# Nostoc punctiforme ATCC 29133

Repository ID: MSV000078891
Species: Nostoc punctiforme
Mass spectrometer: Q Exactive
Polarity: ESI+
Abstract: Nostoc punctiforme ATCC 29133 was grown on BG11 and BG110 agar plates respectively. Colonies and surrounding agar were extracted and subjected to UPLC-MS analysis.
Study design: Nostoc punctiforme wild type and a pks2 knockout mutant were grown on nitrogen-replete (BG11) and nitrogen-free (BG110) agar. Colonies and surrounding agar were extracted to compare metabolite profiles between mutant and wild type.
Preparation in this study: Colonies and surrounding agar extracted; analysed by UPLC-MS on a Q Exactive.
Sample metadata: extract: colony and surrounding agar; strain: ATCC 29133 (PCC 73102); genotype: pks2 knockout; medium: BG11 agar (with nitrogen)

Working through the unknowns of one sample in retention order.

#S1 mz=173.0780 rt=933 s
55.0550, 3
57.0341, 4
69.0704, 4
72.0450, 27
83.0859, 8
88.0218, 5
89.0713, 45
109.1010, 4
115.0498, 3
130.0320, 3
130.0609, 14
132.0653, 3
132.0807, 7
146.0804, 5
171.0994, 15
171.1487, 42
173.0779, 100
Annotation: No confident formula. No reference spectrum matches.

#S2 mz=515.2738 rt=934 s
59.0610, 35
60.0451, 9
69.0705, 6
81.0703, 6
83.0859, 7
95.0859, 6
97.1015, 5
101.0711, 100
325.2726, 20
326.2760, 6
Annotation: Fragments with one fitting formula: 101.0711 C4H9N2O+, 95.0859 C7H11+, 83.0859 C6H11+, 81.0703 C6H9+, 69.0705 C5H9+, 60.0451 C2H6NO+, 59.0610 C2H7N2+. No confident formula. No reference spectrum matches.

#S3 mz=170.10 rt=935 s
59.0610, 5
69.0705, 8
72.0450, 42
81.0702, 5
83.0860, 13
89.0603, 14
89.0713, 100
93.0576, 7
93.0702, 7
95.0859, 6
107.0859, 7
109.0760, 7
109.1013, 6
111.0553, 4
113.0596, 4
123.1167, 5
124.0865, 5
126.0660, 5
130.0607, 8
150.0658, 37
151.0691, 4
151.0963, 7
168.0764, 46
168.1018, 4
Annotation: Fragments with one fitting formula: 123.1167 C9H15+, 109.1013 C8H13+, 107.0859 C8H11+, 95.0859 C7H11+, 93.0702 C7H9+, 89.0713 C3H9N2O+, 83.0860 C6H11+, 81.0702 C6H9+, 69.0705 C5H9+. No confident formula. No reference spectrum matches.

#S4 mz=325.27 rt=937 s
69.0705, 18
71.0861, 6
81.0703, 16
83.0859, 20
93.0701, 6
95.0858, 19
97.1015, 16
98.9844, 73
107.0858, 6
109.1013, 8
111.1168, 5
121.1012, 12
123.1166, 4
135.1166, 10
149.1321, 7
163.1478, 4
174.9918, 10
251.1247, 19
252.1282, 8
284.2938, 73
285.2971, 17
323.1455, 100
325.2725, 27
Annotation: Fragments with one fitting formula: 121.1012 C9H13+, 111.1168 C8H15+, 109.1013 C8H13+, 107.0858 C8H11+, 97.1015 C7H13+, 95.0858 C7H11+, 93.0701 C7H9+, 83.0859 C6H11+, 81.0703 C6H9+, 71.0861 C5H11+, 69.0705 C5H9+. No confident formula. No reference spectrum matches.

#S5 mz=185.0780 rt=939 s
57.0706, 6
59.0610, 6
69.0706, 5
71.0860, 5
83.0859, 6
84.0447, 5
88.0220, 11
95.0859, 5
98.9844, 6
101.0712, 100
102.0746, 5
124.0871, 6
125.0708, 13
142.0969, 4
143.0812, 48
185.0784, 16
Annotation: Fragments with one fitting formula: 125.0708 C6H9N2O+, 124.0871 C6H10N3+, 83.0859 C6H11+. No confident formula. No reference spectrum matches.

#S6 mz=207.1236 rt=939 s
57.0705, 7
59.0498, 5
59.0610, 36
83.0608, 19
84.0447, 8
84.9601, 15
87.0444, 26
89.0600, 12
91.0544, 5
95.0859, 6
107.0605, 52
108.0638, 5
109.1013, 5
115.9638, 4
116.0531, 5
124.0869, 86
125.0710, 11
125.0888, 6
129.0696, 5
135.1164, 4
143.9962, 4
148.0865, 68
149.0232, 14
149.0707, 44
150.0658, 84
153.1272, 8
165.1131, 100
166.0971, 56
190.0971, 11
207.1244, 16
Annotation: Fragments with one fitting formula: 125.0710 C6H9N2O+, 124.0869 C6H10N3+, 107.0605 C6H7N2+, 89.0600 C4H9O2+, 87.0444 C4H7O2+, 84.0447 C4H6NO+, 83.0608 C4H7N2+, 59.0610 C2H7N2+, 57.0705 C4H9+. No confident formula. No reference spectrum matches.

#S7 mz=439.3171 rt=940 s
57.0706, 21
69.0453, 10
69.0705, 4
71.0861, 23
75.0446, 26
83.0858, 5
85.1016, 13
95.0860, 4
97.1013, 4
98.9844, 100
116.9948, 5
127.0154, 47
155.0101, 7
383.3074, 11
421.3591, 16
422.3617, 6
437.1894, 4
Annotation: Fragments with one fitting formula: 85.1016 C6H13+, 75.0446 C3H7O2+, 71.0861 C5H11+, 69.0453 C3H5N2+. No confident formula. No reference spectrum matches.

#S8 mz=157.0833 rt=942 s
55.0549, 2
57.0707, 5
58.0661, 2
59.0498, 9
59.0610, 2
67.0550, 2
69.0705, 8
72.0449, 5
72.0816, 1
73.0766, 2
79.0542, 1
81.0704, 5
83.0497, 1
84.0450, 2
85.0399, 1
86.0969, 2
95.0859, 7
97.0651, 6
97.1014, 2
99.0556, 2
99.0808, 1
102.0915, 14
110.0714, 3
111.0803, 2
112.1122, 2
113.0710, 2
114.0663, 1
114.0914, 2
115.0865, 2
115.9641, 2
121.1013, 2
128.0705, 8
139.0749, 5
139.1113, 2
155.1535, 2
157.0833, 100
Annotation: Fragments with one fitting formula: 128.0705 C6H10NO2+, 115.0865 C5H11N2O+, 114.0663 C4H8N3O+, 113.0710 C5H9N2O+, 110.0714 C5H8N3+, 99.0556 C4H7N2O+, 85.0399 C3H5N2O+, 84.0450 C4H6NO+, 83.0497 C5H7O+, 59.0498 C3H7O+. Possible markers: 110.0714 (histidine immonium), 84.0450 (glutamate or glutamine fragment). No confident formula. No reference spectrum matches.

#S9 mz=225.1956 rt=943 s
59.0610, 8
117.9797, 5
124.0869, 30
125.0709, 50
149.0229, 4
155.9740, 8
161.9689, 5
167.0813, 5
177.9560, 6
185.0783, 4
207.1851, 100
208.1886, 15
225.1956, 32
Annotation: Fragments with one fitting formula: 125.0709 C6H9N2O+, 59.0610 C2H7N2+. No confident formula. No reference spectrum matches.

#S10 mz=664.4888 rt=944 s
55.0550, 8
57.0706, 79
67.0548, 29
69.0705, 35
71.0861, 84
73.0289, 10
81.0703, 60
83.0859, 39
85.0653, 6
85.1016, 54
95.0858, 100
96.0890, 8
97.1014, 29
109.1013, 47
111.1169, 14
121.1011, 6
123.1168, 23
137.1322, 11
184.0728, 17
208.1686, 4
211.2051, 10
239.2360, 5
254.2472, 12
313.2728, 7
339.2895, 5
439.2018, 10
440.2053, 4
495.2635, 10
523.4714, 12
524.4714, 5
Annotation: Fragments with one fitting formula: 123.1168 C9H15+, 121.1011 C9H13+, 111.1169 C8H15+, 109.1013 C8H13+, 97.1014 C7H13+, 95.0858 C7H11+, 85.1016 C6H13+, 85.0653 C5H9O+, 83.0859 C6H11+, 81.0703 C6H9+, 73.0289 C3H5O2+, 71.0861 C5H11+, 69.0705 C5H9+, 67.0548 C5H7+. No confident formula. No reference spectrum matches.

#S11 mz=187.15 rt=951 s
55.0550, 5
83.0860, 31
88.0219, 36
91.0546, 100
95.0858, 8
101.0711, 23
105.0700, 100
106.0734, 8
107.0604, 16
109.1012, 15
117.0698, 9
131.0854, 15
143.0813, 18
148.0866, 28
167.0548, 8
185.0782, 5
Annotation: Fragments with one fitting formula: 131.0854 C10H11+, 117.0698 C9H9+, 109.1012 C8H13+, 105.0700 C8H9+, 95.0858 C7H11+, 91.0546 C7H7+, 83.0860 C6H11+. Possible markers: 91.0546 (benzyl or tropylium). No confident formula. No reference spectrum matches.

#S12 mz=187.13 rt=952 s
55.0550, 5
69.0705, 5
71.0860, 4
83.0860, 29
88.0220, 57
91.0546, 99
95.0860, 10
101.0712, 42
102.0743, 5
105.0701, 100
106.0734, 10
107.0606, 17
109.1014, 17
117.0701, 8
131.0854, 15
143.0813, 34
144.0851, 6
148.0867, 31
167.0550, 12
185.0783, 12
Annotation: No confident formula. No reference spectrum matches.

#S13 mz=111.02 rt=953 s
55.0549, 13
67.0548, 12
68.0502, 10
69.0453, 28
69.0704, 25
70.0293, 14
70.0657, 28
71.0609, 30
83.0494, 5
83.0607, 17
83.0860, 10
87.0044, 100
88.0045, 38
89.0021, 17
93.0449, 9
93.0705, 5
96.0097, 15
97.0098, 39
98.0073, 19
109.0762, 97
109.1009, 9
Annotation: No confident formula. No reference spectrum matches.

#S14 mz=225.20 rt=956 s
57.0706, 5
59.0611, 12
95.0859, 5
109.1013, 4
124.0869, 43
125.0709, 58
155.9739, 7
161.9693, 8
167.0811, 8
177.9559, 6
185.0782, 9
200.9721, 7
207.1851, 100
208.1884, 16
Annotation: No confident formula. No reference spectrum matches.

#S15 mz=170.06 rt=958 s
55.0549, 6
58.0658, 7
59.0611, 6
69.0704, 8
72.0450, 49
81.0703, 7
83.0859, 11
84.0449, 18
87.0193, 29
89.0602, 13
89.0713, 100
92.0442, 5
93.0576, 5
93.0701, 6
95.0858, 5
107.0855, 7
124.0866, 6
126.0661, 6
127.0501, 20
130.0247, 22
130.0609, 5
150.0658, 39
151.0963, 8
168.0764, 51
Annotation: Fragments with one fitting formula: 107.0855 C8H11+, 95.0858 C7H11+, 93.0701 C7H9+, 89.0713 C3H9N2O+, 89.0602 C4H9O2+, 59.0611 C2H7N2+. No confident formula. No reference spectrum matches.

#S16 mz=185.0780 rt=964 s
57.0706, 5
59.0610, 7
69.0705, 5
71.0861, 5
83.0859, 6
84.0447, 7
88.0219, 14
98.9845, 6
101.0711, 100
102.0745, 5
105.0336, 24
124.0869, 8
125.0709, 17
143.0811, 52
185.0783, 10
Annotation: Fragments with one fitting formula: 125.0709 C6H9N2O+, 124.0869 C6H10N3+, 83.0859 C6H11+. No confident formula. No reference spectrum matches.
